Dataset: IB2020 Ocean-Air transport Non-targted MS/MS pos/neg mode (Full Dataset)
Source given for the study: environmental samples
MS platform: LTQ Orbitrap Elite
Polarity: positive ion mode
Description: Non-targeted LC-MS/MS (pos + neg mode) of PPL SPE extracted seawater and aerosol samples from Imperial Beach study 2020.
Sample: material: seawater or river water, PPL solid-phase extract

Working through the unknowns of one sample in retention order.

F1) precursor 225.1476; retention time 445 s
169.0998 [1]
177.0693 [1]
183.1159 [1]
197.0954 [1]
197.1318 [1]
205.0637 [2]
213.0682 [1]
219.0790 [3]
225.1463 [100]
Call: Composition C13H21O3+; not identified further. A better scan would help confirm this.

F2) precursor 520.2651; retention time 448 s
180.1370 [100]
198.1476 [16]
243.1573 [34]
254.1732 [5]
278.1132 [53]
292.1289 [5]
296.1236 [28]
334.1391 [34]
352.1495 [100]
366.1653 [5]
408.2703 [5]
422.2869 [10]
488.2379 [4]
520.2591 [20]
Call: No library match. Ranked ion formulas (unconfirmed): C24H43NO9P+ (score 0.78, explains 95%). If right, neutral C24H42NO9P, [M+H]+. Under C24H43NO9P+: peaks explained: 488.2379 C23H39NO8P+, 422.2869 C24H40NO5+, 408.2703 C23H38NO5+, 366.1653 C15H29NO7P+, 352.1495 C14H27NO7P+, 334.1391 C14H25NO6P+, 296.1236 C11H23NO6P+, 292.1289 C12H23NO5P+, 278.1132 C11H21NO5P+, 254.1732 C14H24NO3+, 243.1573 C13H23O4+, 198.1476 C11H20NO2+, 180.1370 C11H18NO+.

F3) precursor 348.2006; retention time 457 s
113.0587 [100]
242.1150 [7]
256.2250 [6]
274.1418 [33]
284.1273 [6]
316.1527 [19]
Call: Tentative composition C16H30NO7+.
Annotated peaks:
  113.0587: C6H9O2+
Candidates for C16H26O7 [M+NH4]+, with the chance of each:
  Tetraethylene glycol dimethacrylate, C=C(C)C(=O)OCCOCCOCCOCCOC(=O)C(=C)C, p=0.44
  something else, p=0.56

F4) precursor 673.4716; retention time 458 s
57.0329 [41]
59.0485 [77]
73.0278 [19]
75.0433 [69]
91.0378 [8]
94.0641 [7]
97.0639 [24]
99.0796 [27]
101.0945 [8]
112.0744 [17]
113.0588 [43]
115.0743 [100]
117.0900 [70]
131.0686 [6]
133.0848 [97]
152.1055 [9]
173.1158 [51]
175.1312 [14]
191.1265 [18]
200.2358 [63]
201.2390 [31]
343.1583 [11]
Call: Tentative composition C33H69O13+.
Annotated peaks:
  191.1265: C9H19O4+
  175.1312: C9H19O3+
  173.1158: C9H17O3+
  133.0848: C6H13O3+
  131.0686: C6H11O3+
  117.0900: C6H13O2+
  115.0743: C6H11O2+
  113.0588: C6H9O2+
  101.0945: C6H13O+
  99.0796: C6H11O+
  97.0639: C6H9O+
  91.0378: C3H7O3+
  75.0433: C3H7O2+
  73.0278: C3H5O2+
  59.0485: C3H7O+
  57.0329: C3H5O+
Candidates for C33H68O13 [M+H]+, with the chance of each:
  CC(COCC(C)OC(C)COCC(C)OC(C)CO)OCC(O)COCC(C)OCC(C)OC(C)COCC(C)OC(C)CO, p=0.18
  CC(O)COC(C)COC(C)COC(C)COC(C)COC(C)COC(C)COC(C)COC(C)COC(C)COCC(O)CO (in silico), p=0.04
  CC(CO)OCC(C)OCC(C)OCC(C)OCC(C)OCC(C)OCC(C)OCC(C)OCC(C)OCC(C)OCC(O)CO (in silico), p=0.04
  something else, p=0.74

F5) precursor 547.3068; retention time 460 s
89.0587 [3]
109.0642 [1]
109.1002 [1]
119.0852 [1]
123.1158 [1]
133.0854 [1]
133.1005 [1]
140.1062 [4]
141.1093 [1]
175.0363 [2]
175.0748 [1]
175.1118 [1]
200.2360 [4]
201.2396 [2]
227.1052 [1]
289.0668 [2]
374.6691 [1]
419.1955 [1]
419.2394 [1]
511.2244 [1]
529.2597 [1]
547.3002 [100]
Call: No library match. Formula: undetermined. Low-mass fragments fit 140.1062 C8H14NO+, 133.1005 C10H13+, 123.1158 C9H15+, 109.1002 C8H13+, 109.0642 C7H9O+, 89.0587 C4H9O2+.

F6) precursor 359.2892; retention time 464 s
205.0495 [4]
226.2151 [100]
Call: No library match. Ranked ion formulas (unconfirmed): C19H39N2O4+ (score 0.24, explains 32%).

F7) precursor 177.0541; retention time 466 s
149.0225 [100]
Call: Composition C10H9O3+; not identified further.
Annotated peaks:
  149.0225: C8H5O3+
Candidates, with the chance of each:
  Monoethyl phthalate, CCOC(=O)c1ccccc1C(=O)O as [M+H-H2O]+, p=0.30
  3,4-dihydro-2-benzoxepine-1,5-dione, O=C1CCOC(=O)c2ccccc21 as [M+H]+, p=0.03
  something else, p=0.67

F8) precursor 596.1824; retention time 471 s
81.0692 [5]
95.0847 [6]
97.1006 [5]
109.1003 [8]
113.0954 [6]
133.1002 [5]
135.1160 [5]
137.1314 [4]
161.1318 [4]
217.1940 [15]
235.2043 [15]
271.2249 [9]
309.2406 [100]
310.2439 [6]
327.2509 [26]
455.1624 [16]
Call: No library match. Formula: undetermined. Losses from the precursor: C2H8NO4P to 455.1624. Low-mass fragments fit 135.1160 C10H15+, 113.0954 C7H13O+, 109.1003 C8H13+, 95.0847 C7H11+.

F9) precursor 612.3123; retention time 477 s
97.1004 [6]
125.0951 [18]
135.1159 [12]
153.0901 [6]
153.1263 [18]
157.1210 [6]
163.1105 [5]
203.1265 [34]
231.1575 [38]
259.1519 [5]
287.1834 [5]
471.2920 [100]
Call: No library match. Formula: undetermined. Losses from the precursor: C2H8NO4P to 471.2920. Low-mass fragments fit 163.1105 C11H15O+, 157.1210 C9H17O2+, 153.1263 C10H17O+, 153.0901 C9H13O2+, 135.1159 C10H15+, 125.0951 C8H13O+, 97.1004 C7H13+.

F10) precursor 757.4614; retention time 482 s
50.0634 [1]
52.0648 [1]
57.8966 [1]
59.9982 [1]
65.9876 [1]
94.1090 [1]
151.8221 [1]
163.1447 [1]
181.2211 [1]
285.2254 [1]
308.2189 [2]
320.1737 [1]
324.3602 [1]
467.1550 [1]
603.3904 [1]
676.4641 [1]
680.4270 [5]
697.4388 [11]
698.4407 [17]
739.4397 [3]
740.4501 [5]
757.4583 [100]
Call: Tentative composition C42H65N2O10+. A better scan would help confirm this.

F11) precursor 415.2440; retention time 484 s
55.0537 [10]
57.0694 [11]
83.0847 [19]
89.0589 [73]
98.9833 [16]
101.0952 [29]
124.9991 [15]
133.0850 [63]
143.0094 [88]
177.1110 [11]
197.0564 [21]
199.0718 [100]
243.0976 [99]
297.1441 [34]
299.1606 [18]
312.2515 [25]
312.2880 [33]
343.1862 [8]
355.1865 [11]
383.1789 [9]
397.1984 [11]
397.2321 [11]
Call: Likely formula C18H39O8P ([M+H]+, ion C18H40O8P+).
Annotated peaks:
  397.2321: C18H38O7P+
  343.1862: C14H32O7P+
  297.1441: C12H26O6P+
  243.0976: C8H20O6P+
  199.0718: C6H16O5P+
  197.0564: C6H14O5P+
  177.1110: C8H17O4+
  143.0094: C2H8O5P+
  133.0850: C6H13O3+
  124.9991: C2H6O4P+
  101.0952: C6H13O+
  98.9833: H4O4P+
  89.0589: C4H9O2+
  83.0847: C6H11+
  57.0694: C4H9+
  55.0537: C4H7+
Candidates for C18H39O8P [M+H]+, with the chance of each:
  bis(2-butoxyethyl) 2-(3-hydroxybutoxy)ethyl phosphate, CCCCOCCOP(=O)(OCCOCCCC)OCCOCCC(C)O, p=0.24
  bis(2-butoxyethyl) 2-(4-hydroxybutoxy)ethyl phosphate, CCCCOCCOP(=O)(OCCOCCCC)OCCOCCCCO, p=0.10
  bis(2-butoxyethyl) 2-(2-hydroxybutoxy)ethyl phosphate, CCCCOCCOP(=O)(OCCOCCCC)OCCOCC(O)CC (in silico), p=0.05
  something else, p=0.61

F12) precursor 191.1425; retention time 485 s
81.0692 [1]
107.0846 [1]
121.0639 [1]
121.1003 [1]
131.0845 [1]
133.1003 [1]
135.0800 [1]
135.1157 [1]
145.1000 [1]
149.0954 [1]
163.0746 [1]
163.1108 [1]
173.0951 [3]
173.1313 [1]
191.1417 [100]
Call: Composition C13H19O+; not identified further.
Annotated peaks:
  191.1417: precursor
  173.1313: C13H17+
  163.1108: C11H15O+
  149.0954: C10H13O+
  145.1000: C11H13+
  135.1157: C10H15+
  135.0800: C9H11O+
  133.1003: C10H13+
  131.0845: C10H11+
  121.1003: C9H13+
  121.0639: C8H9O+
  107.0846: C8H11+
  81.0692: C6H9+

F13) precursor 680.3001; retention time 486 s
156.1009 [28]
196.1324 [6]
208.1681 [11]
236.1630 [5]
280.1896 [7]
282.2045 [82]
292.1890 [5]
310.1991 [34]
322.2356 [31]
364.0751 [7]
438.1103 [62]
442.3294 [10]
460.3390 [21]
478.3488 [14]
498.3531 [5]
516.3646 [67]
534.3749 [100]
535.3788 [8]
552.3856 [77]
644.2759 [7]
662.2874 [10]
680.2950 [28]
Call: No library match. Formula: undetermined. Losses from the precursor: H2O to 662.2874. Low-mass fragments fit 156.1009 C8H14NO2+.

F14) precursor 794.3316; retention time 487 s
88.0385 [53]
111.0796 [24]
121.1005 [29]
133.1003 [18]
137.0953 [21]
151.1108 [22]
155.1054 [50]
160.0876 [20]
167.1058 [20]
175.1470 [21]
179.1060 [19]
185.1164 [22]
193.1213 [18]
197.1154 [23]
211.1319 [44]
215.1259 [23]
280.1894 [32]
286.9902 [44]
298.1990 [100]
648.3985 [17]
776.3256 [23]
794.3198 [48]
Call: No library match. Formula: undetermined. Low-mass fragments fit 167.1058 C10H15O2+, 155.1054 C9H15O2+, 151.1108 C10H15O+, 137.0953 C9H13O+, 133.1003 C10H13+, 121.1005 C9H13+, 111.0796 C7H11O+, 88.0385 C3H6NO2+.

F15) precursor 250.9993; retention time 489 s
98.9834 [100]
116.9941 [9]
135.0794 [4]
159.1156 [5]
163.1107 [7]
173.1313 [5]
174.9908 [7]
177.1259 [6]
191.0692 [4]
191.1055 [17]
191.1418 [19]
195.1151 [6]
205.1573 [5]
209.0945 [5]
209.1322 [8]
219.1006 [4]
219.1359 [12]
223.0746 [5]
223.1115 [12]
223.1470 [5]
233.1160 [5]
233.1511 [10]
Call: Tentative composition C6H14Cl2O4P+.
Candidates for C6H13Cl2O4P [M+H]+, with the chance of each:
  Bis-(1-chloro-2-propyl) phosphate, CC(CCl)OP(=O)(O)OC(C)CCl, p=0.21
  something else, p=0.79

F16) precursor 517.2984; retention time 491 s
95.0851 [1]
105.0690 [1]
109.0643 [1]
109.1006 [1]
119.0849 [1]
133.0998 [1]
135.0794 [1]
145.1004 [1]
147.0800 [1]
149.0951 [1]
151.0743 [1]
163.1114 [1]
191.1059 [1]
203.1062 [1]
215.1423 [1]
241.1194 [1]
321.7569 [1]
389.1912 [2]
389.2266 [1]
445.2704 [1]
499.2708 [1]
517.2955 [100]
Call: Tentative composition C26H45O10+. This ion alone may not settle the call.
Annotated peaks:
  517.2955: precursor
  241.1194: C16H17O2+
  215.1423: C15H19O+
  191.1059: C12H15O2+
  163.1114: C11H15O+
  151.0743: C9H11O2+
  149.0951: C10H13O+
  147.0800: C10H11O+
  145.1004: C11H13+
  135.0794: C9H11O+
  133.0998: C10H13+
  119.0849: C9H11+
  109.1006: C8H13+
  109.0643: C7H9O+
  105.0690: C8H9+
  95.0851: C7H11+

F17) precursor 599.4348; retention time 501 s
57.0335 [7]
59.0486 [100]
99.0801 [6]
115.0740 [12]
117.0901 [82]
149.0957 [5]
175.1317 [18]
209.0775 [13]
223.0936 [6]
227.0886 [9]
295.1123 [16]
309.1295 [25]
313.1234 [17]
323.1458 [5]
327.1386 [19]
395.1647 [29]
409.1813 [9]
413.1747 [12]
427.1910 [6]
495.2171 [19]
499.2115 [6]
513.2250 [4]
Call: Likely PPG (10), CC(O)COC(C)COC(C)COC(C)COC(C)COC(C)COC(C)COC(C)COC(C)COC(C)CO or a close isomer (C30H62O11, [M+H]+). Likely class: Organooxygen compounds.
Annotated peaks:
  227.0886: C11H15O5+
  175.1317: C9H19O3+
  149.0957: C10H13O+
  117.0901: C6H13O2+
  115.0740: C6H11O2+
  99.0801: C6H11O+
  59.0486: C3H7O+
  57.0335: C3H5O+
Candidates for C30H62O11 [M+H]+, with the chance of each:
  PPG (10), CC(O)COC(C)COC(C)COC(C)COC(C)COC(C)COC(C)COC(C)COC(C)COC(C)CO, p=0.33
  something else, p=0.67

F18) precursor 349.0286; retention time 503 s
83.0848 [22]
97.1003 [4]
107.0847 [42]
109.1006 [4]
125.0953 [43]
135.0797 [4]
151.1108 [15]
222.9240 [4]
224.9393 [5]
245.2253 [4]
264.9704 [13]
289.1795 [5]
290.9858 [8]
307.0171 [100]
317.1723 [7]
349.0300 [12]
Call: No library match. Ranked ion formulas (unconfirmed): C10H15NaO10P+ (score 0.08, explains 74%). Losses from the precursor: C2H2O to 307.0171. Low-mass fragments fit 125.0953 C8H13O+, 107.0847 C8H11+, 83.0848 C6H11+.

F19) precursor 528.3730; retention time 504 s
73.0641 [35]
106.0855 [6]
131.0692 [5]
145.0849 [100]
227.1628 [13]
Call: Likely formula C25H50O10 ([M+NH4]+, ion C25H54NO10+).
Annotated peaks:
  227.1628: C13H23O3+
  145.0849: C7H13O3+
  131.0692: C6H11O3+
  73.0641: C4H9O+

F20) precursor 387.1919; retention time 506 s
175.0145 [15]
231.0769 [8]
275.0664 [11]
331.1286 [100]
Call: Tentative composition C21H32KO4+. This ion alone may not settle the call.
Annotated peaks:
  331.1286: C17H24KO4+
  275.0664: C13H16KO4+
  231.0769: C12H16KO2+
  175.0145: C8H8KO2+

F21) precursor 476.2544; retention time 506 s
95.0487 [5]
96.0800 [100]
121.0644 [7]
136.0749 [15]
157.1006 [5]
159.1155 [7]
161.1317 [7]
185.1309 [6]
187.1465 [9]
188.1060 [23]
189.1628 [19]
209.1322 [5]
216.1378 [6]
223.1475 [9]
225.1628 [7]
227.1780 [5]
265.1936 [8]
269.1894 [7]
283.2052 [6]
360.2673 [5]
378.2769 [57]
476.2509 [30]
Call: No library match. Formula: undetermined. Losses from the precursor: H3PO4 to 378.2769. Low-mass fragments fit 159.1155 C12H15+, 136.0749 C8H10NO+, 96.0800 C6H10N+, 95.0487 C6H7O+.

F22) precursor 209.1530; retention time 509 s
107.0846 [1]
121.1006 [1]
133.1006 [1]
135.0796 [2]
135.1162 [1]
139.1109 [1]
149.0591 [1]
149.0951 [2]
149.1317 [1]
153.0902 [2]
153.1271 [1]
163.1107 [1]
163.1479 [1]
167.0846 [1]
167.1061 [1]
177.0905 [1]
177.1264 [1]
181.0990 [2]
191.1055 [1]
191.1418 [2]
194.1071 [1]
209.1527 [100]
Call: Likely formula C13H20O2 ([M+H]+, ion C13H21O2+).
Annotated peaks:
  209.1527: precursor
  191.1418: C13H19O+
  177.1264: C12H17O+
  167.1061: C10H15O2+
  163.1107: C11H15O+
  153.1271: C10H17O+
  153.0902: C9H13O2+
  149.1317: C11H17+
  149.0951: C10H13O+
  139.1109: C9H15O+
  135.1162: C10H15+
  135.0796: C9H11O+
  133.1006: C10H13+
  121.1006: C9H13+
  107.0846: C8H11+
